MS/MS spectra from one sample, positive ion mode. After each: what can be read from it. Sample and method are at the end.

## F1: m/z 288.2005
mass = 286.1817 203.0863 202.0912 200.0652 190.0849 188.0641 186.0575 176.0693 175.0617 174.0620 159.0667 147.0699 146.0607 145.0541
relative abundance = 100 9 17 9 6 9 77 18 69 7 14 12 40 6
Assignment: Best ion formula, uncertain: C18H26NO2+. RT = 7.9 min

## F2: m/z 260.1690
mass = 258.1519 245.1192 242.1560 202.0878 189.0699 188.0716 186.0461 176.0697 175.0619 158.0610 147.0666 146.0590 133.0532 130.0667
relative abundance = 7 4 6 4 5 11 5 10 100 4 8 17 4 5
ion = - - [C16H20NO+ loss of H2O] [C12H12NO2+ loss of C4H10] - [C11H10NO2+ loss of C5H12] - [C10H10NO2+ loss of C6H12] - - - [C9H8NO+] - [C9H8N+]
Assignment: C16H22NO2+; most likely C16H21NO2 as [M+H]+. No structure assigned. RT = 8.0 min.
Ranked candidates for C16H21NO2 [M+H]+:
- 25% 2-heptyl-3-hydroxy-4(1H)-Quinolone, CCCCCCCc1nc2ccccc2c(O)c1O
- 75% none of these

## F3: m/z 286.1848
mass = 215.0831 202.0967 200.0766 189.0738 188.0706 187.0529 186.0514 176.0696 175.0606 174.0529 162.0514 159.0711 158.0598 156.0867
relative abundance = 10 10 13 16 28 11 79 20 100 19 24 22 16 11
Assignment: Probably not a sample metabolite as such: calcium adduct ion, CaC15H29NNa+. RT = 8.0 min

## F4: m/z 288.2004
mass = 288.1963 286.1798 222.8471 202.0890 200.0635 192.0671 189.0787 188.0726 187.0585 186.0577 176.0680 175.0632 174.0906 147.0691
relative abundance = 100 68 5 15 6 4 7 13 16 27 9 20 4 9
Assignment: Probably not a sample metabolite as such: calcium adduct ion, CaC17H30N+. RT = 8.1 min

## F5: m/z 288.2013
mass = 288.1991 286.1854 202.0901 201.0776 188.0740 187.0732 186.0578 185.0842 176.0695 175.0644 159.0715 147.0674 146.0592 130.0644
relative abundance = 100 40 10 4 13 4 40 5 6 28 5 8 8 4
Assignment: Probably not a sample metabolite as such: magnesium adduct ion, MgC14H29N2ONa+. RT = 8.1 min

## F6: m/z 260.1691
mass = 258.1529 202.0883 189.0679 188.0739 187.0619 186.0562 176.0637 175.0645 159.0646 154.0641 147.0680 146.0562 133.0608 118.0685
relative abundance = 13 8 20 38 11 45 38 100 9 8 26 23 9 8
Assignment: Probably not a sample metabolite as such: calcium adduct ion, CaC15H26N+. This scan alone may not settle the call. RT = 8.2 min

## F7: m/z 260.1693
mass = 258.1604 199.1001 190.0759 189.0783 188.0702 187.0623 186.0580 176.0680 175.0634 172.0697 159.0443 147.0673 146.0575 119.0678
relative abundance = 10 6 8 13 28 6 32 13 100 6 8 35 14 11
ion = - - - - [C11H10NO2+ loss of C5H12] - - - - - [C10H7O2+] - - -
Assignment: C16H22NO2+; most likely C16H21NO2 as [M+H]+. No structure assigned. RT = 8.2 min.
Ranked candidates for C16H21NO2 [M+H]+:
- 24% 2-heptyl-3-hydroxy-4(1H)-Quinolone, CCCCCCCc1nc2ccccc2c(O)c1O
- 76% none of these

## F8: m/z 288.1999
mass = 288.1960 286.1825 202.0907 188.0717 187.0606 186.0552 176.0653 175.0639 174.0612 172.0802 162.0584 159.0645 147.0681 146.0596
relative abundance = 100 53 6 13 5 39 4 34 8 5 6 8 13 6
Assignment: Probably not a sample metabolite as such: magnesium adduct ion, MgC14H29N2ONa+. RT = 8.2 min

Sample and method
Organism: Pseudomonas aeruginosa
Mass spectrometer: microTOF LC
Sample: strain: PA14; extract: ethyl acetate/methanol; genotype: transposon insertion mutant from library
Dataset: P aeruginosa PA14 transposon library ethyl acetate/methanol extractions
